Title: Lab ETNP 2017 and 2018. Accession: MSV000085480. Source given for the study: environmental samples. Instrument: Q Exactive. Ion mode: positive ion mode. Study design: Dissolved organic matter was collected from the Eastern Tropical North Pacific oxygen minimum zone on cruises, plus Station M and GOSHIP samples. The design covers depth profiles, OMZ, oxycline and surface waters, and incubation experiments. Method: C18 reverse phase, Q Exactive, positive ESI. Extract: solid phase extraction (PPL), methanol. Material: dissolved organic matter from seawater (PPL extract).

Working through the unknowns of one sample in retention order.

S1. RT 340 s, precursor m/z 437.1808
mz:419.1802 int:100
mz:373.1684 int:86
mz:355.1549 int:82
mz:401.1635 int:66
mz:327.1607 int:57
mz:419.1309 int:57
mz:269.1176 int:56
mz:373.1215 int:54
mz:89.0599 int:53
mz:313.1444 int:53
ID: Ion C22H29O9+, likely [M+H]+ of C22H28O9; structure open. A better scan would help confirm this.
Assigned peaks: 355.1549 = C21H23O5+ (loss of CH6O4) | 313.1444 = C19H21O4+ | 269.1176 = C17H17O3+ | 89.0599 = C4H9O2+
Candidates for C22H28O9 [M+H]+, with the chance of each: holocanthone, CC(=O)OC1C(=O)OC2CC3C(C)=CC(=O)C(O)C3(C)C3C4(O)OCC23C1C(C)C4O (0.21) | not listed (0.79)

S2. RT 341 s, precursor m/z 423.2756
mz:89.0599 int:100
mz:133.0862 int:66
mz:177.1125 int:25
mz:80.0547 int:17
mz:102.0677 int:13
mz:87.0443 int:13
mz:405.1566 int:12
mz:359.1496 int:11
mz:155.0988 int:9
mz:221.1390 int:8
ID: By mass alone: 133.0862 C6H13O3+, 89.0599 C4H9O2+, 87.0443 C4H7O2+. Possible markers: 133.0862 (polyethylene glycol unit), 89.0599 (polyethylene glycol unit).

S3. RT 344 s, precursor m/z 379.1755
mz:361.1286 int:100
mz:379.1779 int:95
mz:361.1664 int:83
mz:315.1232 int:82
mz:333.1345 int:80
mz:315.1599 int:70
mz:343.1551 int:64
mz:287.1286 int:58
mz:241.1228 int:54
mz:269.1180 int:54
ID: Ion C20H27O7+, likely [M+H]+ of C20H26O7; structure open.
Assigned peaks: 379.1779 = C20H27O7+ precursor | 343.1551 = C20H23O5+ (loss of 2 H2O) | 333.1345 = C18H21O6+ (loss of C2H6O) | 315.1599 = C19H23O4+ (loss of CH2O2 + H2O) | 315.1232 = C18H19O5+ (loss of C2H8O2) | 287.1286 = C17H19O4+ (loss of C3H8O3) | 269.1180 = C17H17O3+ | 241.1228 = C16H17O2+

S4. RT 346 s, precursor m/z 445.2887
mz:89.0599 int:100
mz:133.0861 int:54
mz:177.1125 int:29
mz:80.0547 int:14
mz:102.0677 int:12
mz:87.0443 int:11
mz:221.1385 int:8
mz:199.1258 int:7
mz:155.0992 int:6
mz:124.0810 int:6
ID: By mass alone: 133.0861 C6H13O3+, 89.0599 C4H9O2+, 87.0443 C4H7O2+. Possible markers: 133.0861 (polyethylene glycol unit), 89.0599 (polyethylene glycol unit).

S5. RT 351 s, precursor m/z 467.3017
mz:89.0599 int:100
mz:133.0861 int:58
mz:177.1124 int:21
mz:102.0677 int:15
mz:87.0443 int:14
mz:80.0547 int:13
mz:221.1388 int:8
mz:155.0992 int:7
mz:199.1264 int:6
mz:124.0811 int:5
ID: By mass alone: 133.0861 C6H13O3+, 89.0599 C4H9O2+, 87.0443 C4H7O2+. Possible markers: 133.0861 (polyethylene glycol unit), 89.0599 (polyethylene glycol unit). Tentative formulas, best first: C26H43O7+ (score 0.16, explains 58%).

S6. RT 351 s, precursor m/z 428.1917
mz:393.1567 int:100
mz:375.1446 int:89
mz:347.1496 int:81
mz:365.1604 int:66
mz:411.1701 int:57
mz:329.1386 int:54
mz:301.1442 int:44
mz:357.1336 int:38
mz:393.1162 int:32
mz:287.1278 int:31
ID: Composition C20H30NO9+; not identified further.
Assigned peaks: 375.1446 = C20H23O7+ (loss of 2 H2O + NH3) | 365.1604 = C19H25O7+ (loss of CH5NO2) | 357.1336 = C20H21O6+ (loss of H9NO3) | 347.1496 = C19H23O6+ (loss of CH7NO3) | 329.1386 = C19H21O5+ (loss of CH9NO4) | 301.1442 = C18H21O4+ | 287.1278 = C17H19O4+

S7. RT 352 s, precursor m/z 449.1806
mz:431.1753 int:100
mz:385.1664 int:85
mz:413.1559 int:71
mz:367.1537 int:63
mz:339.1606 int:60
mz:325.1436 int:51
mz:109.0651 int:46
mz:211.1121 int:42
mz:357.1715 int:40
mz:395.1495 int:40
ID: Tentative composition C23H29O9+.
Assigned peaks: 395.1495 = C23H23O6+ (loss of 3 H2O) | 367.1537 = C22H23O5+ (loss of CH6O4) | 339.1606 = C21H23O4+ | 325.1436 = C20H21O4+ | 211.1121 = C15H15O+ | 109.0651 = C7H9O+

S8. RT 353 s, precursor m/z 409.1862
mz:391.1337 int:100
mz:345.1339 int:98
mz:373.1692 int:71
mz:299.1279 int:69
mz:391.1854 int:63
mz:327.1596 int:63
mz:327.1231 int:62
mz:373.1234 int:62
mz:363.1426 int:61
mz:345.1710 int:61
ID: Ion C21H29O8+, likely [M+H]+ of C21H28O8; structure open.
Assigned peaks: 345.1710 = C20H25O5+ (loss of CH2O2 + H2O) | 345.1339 = C19H21O6+ (loss of C2H8O2) | 327.1596 = C20H23O4+ (loss of CH6O4) | 327.1231 = C19H19O5+ (loss of C2H10O3) | 299.1279 = C18H19O4+

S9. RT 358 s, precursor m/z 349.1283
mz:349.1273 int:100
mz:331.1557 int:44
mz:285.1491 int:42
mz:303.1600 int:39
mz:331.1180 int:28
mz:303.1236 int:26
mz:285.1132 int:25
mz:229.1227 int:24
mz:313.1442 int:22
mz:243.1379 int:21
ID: Ion C18H21O7+, likely [M+H]+ of C18H20O7; structure open.
Assigned peaks: 349.1273 = C18H21O7+ precursor | 331.1180 = C18H19O6+ (loss of H2O) | 303.1236 = C17H19O5+ (loss of CH2O2) | 285.1132 = C17H17O4+ (loss of CH2O2 + H2O) | 243.1379 = C16H19O2+ | 229.1227 = C15H17O2+

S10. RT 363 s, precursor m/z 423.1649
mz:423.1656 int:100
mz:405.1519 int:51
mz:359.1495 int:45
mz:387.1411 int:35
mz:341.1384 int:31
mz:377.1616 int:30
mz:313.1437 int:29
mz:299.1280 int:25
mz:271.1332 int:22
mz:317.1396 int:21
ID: Ion C21H27O9+, likely [M+H]+ of C21H26O9; structure open.
Assigned peaks: 423.1656 = C21H27O9+ precursor | 359.1495 = C20H23O6+ (loss of CH2O2 + H2O) | 341.1384 = C20H21O5+ (loss of CH6O4) | 317.1396 = C18H21O5+ | 313.1437 = C19H21O4+ | 299.1280 = C18H19O4+ | 271.1332 = C17H19O3+

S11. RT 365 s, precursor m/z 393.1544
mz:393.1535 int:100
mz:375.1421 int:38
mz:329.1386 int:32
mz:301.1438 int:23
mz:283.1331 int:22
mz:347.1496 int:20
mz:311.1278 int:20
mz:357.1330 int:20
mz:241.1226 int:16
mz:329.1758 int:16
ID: Composition C20H25O8+; not identified further.
Assigned peaks: 393.1535 = C20H25O8+ precursor | 357.1330 = C20H21O6+ (loss of 2 H2O) | 347.1496 = C19H23O6+ (loss of CH2O2) | 329.1386 = C19H21O5+ (loss of CH2O2 + H2O) | 311.1278 = C19H19O4+ (loss of CH6O4) | 301.1438 = C18H21O4+ (loss of C2H4O4) | 283.1331 = C18H19O3+ | 241.1226 = C16H17O2+

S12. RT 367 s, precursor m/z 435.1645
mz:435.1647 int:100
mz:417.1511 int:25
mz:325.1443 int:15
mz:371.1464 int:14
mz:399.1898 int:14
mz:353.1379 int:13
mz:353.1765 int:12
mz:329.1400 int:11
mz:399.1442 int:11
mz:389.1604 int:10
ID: Tentative composition C22H27O9+.
Assigned peaks: 435.1647 = C22H27O9+ precursor | 399.1442 = C22H23O7+ (loss of 2 H2O) | 389.1604 = C21H25O7+ (loss of CH2O2) | 353.1379 = C21H21O5+ (loss of CH6O4) | 325.1443 = C20H21O4+

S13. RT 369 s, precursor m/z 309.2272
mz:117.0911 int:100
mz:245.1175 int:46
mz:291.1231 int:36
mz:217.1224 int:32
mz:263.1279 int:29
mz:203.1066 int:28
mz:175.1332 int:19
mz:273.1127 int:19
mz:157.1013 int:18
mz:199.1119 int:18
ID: Ion C15H33O6+, likely [M+H]+ of C15H32O6; structure open. Some main peaks are unassigned, so the spectrum may be mixed.

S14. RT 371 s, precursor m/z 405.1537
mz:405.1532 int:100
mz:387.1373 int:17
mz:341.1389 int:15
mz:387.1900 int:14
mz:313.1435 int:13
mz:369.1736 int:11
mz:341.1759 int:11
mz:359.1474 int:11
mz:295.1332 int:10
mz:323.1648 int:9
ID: Reads as calcium adduct ion (CaC15H29N2O8+).

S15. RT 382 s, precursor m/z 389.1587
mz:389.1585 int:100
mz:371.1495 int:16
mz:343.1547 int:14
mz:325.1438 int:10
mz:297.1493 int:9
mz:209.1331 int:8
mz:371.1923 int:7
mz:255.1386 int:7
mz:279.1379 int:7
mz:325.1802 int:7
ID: Tentative composition C21H25O7+. This ion alone may not settle the call.
Assigned peaks: 389.1585 = C21H25O7+ precursor | 371.1495 = C21H23O6+ (loss of H2O) | 343.1547 = C20H23O5+ (loss of CH2O2) | 325.1438 = C20H21O4+ (loss of CH2O2 + H2O) | 297.1493 = C19H21O3+ (loss of C2H4O4) | 279.1379 = C19H19O2+ | 255.1386 = C17H19O2+ | 209.1331 = C16H17+

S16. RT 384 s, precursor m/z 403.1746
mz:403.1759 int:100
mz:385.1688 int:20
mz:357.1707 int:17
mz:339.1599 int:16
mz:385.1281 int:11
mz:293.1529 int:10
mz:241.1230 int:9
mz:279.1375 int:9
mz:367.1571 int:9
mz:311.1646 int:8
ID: Composition C22H27O7+; not identified further. A better scan would help confirm this.
Assigned peaks: 403.1759 = C22H27O7+ precursor | 357.1707 = C21H25O5+ (loss of CH2O2) | 339.1599 = C21H23O4+ (loss of CH2O2 + H2O) | 311.1646 = C20H23O3+ (loss of C2H4O4) | 293.1529 = C20H21O2+ | 279.1375 = C19H19O2+ | 241.1230 = C16H17O2+

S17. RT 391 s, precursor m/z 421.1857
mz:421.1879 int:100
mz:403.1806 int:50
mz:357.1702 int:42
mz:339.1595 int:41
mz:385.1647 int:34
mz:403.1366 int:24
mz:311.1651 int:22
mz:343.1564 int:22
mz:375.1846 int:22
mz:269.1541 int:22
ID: Ion C22H29O8+, likely [M+H]+ of C22H28O8; structure open.
Assigned peaks: 421.1879 = C22H29O8+ precursor | 385.1647 = C22H25O6+ (loss of 2 H2O) | 357.1702 = C21H25O5+ (loss of CH2O2 + H2O) | 339.1595 = C21H23O4+ (loss of CH6O4) | 311.1651 = C20H23O3+ | 269.1541 = C18H21O2+

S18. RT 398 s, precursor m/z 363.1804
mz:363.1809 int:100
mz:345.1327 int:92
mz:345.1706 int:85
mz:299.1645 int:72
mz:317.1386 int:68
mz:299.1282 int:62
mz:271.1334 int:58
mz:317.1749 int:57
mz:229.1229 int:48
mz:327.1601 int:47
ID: Ion C20H27O6+, likely [M+H]+ of C20H26O6; structure open.
Assigned peaks: 363.1809 = C20H27O6+ precursor | 345.1706 = C20H25O5+ (loss of H2O) | 327.1601 = C20H23O4+ (loss of 2 H2O) | 317.1749 = C19H25O4+ (loss of CH2O2) | 317.1386 = C18H21O5+ (loss of C2H6O) | 299.1645 = C19H23O3+ (loss of CH2O2 + H2O) | 299.1282 = C18H19O4+ (loss of C2H8O2) | 271.1334 = C17H19O3+ (loss of C3H8O3) | 229.1229 = C15H17O2+

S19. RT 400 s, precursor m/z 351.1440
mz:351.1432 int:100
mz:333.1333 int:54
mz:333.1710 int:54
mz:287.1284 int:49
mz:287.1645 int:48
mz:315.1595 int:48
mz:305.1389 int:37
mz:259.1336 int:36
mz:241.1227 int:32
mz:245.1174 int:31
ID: Ion C18H23O7+, likely [M+H]+ of C18H22O7; structure open.
Assigned peaks: 351.1432 = C18H23O7+ precursor | 333.1333 = C18H21O6+ (loss of H2O) | 305.1389 = C17H21O5+ (loss of CH2O2) | 287.1284 = C17H19O4+ (loss of CH2O2 + H2O) | 259.1336 = C16H19O3+ (loss of C2H4O4) | 245.1174 = C15H17O3+ | 241.1227 = C16H17O2+

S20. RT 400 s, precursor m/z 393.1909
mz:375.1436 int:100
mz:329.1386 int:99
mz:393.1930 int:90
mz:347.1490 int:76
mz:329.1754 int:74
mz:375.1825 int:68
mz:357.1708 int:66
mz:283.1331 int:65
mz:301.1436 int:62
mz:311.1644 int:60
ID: Ion C21H29O7+, likely [M+H]+ of C21H28O7; structure open.
Assigned peaks: 393.1930 = C21H29O7+ precursor | 357.1708 = C21H25O5+ (loss of 2 H2O) | 347.1490 = C19H23O6+ (loss of C2H6O) | 329.1754 = C20H25O4+ (loss of CH2O2 + H2O) | 329.1386 = C19H21O5+ (loss of C2H8O2) | 311.1644 = C20H23O3+ (loss of CH6O4) | 301.1436 = C18H21O4+ (loss of C3H8O3) | 283.1331 = C18H19O3+

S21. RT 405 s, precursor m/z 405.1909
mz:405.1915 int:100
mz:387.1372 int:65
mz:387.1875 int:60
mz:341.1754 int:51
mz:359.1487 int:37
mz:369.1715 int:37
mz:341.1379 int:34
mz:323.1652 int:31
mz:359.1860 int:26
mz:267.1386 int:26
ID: Ion C22H29O7+, likely [M+H]+ of C22H28O7; structure open.
Assigned peaks: 405.1915 = C22H29O7+ precursor | 359.1860 = C21H27O5+ (loss of CH2O2) | 359.1487 = C20H23O6+ (loss of C2H6O) | 341.1754 = C21H25O4+ (loss of CH2O2 + H2O) | 341.1379 = C20H21O5+ (loss of C2H8O2) | 323.1652 = C21H23O3+ (loss of CH6O4) | 267.1386 = C18H19O2+

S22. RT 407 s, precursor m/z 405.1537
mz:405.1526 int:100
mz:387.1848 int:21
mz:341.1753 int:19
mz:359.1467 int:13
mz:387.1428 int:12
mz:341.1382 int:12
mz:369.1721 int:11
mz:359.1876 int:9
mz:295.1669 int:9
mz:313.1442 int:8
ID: Composition C21H25O8+; not identified further. May be an in-source fragment.
Assigned peaks: 405.1526 = C21H25O8+ precursor | 341.1382 = C20H21O5+ (loss of CH2O2 + H2O) | 313.1442 = C19H21O4+ (loss of C2H4O4)

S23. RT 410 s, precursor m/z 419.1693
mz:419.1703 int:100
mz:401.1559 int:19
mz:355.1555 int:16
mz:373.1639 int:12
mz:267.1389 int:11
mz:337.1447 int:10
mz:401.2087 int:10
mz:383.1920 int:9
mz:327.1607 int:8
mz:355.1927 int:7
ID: Tentative composition C22H27O8+. A better scan would help confirm this.
Assigned peaks: 419.1703 = C22H27O8+ precursor | 373.1639 = C21H25O6+ (loss of CH2O2) | 355.1555 = C21H23O5+ (loss of CH2O2 + H2O) | 337.1447 = C21H21O4+ (loss of CH6O4) | 267.1389 = C18H19O2+

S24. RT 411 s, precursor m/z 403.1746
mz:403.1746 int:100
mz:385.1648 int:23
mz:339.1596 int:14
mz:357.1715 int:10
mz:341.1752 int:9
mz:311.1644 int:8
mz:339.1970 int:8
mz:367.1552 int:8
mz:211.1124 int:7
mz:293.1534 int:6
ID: Tentative composition C22H27O7+. A better scan would help confirm this.
Assigned peaks: 403.1746 = C22H27O7+ precursor | 385.1648 = C22H25O6+ (loss of H2O) | 367.1552 = C22H23O5+ (loss of 2 H2O) | 341.1752 = C21H25O4+ (loss of CH2O3) | 339.1596 = C21H23O4+ (loss of CH2O2 + H2O) | 311.1644 = C20H23O3+ (loss of C2H4O4) | 293.1534 = C20H21O2+ | 211.1124 = C15H15O+

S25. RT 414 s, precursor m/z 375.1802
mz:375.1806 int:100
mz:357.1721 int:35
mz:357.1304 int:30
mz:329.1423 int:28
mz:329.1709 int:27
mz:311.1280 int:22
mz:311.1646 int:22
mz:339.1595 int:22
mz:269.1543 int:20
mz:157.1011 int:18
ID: Composition C21H27O6+; not identified further.
Assigned peaks: 375.1806 = C21H27O6+ precursor | 339.1595 = C21H23O4+ (loss of 2 H2O) | 311.1646 = C20H23O3+ (loss of CH2O2 + H2O) | 311.1280 = C19H19O4+ (loss of C2H8O2) | 269.1543 = C18H21O2+ | 157.1011 = C12H13+

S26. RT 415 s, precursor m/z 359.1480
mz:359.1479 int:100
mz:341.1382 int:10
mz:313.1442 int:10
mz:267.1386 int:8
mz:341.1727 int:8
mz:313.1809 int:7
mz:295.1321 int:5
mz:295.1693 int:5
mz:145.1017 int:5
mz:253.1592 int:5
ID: Tentative composition C20H23O6+. May be an in-source fragment.
Assigned peaks: 359.1479 = C20H23O6+ precursor | 341.1382 = C20H21O5+ (loss of H2O) | 313.1442 = C19H21O4+ (loss of CH2O2) | 267.1386 = C18H19O2+ (loss of C2H4O4) | 253.1592 = C18H21O+ | 145.1017 = C11H13+

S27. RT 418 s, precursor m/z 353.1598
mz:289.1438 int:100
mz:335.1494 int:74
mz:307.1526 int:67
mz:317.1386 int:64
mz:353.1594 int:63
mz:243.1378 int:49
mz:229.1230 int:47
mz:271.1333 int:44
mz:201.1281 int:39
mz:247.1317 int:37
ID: Ion C18H25O7+, likely [M+H]+ of C18H24O7; structure open.
Assigned peaks: 353.1594 = C18H25O7+ precursor | 335.1494 = C18H23O6+ (loss of H2O) | 317.1386 = C18H21O5+ (loss of 2 H2O) | 289.1438 = C17H21O4+ (loss of CH2O2 + H2O) | 271.1333 = C17H19O3+ (loss of CH6O4) | 243.1378 = C16H19O2+ | 229.1230 = C15H17O2+ | 201.1281 = C14H17O+

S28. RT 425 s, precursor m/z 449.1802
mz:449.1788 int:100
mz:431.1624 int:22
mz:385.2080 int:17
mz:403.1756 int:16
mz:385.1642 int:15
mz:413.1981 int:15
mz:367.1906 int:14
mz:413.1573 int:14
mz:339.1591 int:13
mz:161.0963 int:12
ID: Tentative composition C23H29O9+. A better scan would help confirm this.
Assigned peaks: 449.1788 = C23H29O9+ precursor | 403.1756 = C22H27O7+ (loss of CH2O2) | 385.1642 = C22H25O6+ (loss of CH2O2 + H2O) | 339.1591 = C21H23O4+ | 161.0963 = C11H13O+

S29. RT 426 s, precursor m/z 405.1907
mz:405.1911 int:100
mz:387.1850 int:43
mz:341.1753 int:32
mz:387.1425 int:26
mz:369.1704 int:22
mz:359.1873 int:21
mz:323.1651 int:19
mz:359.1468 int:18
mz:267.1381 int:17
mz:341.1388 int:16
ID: Ion C22H29O7+, likely [M+H]+ of C22H28O7; structure open.
Assigned peaks: 405.1911 = C22H29O7+ precursor | 369.1704 = C22H25O5+ (loss of 2 H2O) | 341.1753 = C21H25O4+ (loss of CH2O2 + H2O) | 341.1388 = C20H21O5+ (loss of C2H8O2) | 323.1651 = C21H23O3+ (loss of CH6O4) | 267.1381 = C18H19O2+

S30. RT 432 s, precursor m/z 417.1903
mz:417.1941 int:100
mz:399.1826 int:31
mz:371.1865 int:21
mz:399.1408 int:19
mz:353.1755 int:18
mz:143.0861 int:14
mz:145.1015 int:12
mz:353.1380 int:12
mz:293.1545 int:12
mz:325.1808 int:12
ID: Tentative composition C23H29O7+.
Assigned peaks: 417.1941 = C23H29O7+ precursor | 371.1865 = C22H27O5+ (loss of CH2O2) | 353.1755 = C22H25O4+ (loss of CH2O2 + H2O) | 353.1380 = C21H21O5+ (loss of C2H8O2) | 325.1808 = C21H25O3+ (loss of C2H4O4) | 293.1545 = C20H21O2+ | 145.1015 = C11H13+ | 143.0861 = C11H11+

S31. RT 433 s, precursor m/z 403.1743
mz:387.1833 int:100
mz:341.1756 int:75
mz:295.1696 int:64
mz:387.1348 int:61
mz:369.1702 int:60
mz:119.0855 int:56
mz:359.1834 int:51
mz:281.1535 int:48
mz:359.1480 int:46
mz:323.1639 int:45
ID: Ion C20H28NaO7+, likely [M+Na]+ of C20H28O7; structure open. This ion alone may not settle the call.
Assigned peaks: 359.1834 = C19H28NaO5+ (loss of CO2) | 359.1480 = C18H24NaO6+ (loss of C2H4O) | 281.1535 = C19H21O2+ | 119.0855 = C9H11+

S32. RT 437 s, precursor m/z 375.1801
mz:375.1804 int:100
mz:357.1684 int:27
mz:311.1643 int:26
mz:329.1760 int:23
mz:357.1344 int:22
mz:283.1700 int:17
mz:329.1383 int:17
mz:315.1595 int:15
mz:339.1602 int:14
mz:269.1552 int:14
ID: Composition C21H27O6+; not identified further.
Assigned peaks: 375.1804 = C21H27O6+ precursor | 339.1602 = C21H23O4+ (loss of 2 H2O) | 329.1760 = C20H25O4+ (loss of CH2O2) | 329.1383 = C19H21O5+ (loss of C2H6O) | 315.1595 = C19H23O4+ (loss of C2H4O2) | 311.1643 = C20H23O3+ (loss of CH2O2 + H2O) | 283.1700 = C19H23O2+ (loss of C2H4O4)

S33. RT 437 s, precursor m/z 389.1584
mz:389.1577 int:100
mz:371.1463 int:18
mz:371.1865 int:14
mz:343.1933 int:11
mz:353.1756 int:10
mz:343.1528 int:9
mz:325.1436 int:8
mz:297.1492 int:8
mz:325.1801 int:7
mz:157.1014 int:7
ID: Tentative composition C19H26NaO7+.
Assigned peaks: 389.1577 = C19H26NaO7+ precursor | 371.1463 = C19H24NaO6+ (loss of H2O) | 343.1528 = C18H24NaO5+ (loss of CH2O2) | 297.1492 = C19H21O3+ (loss of H5NaO4) | 157.1014 = C12H13+

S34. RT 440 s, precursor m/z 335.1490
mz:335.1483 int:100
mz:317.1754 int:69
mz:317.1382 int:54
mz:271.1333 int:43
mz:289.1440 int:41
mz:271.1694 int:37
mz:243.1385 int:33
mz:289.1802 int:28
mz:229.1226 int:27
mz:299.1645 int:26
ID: Ion C18H23O6+, likely [M+H]+ of C18H22O6; structure open.
Assigned peaks: 335.1483 = C18H23O6+ precursor | 317.1382 = C18H21O5+ (loss of H2O) | 289.1440 = C17H21O4+ (loss of CH2O2) | 271.1333 = C17H19O3+ (loss of CH2O2 + H2O) | 243.1385 = C16H19O2+ (loss of C2H4O4) | 229.1226 = C15H17O2+
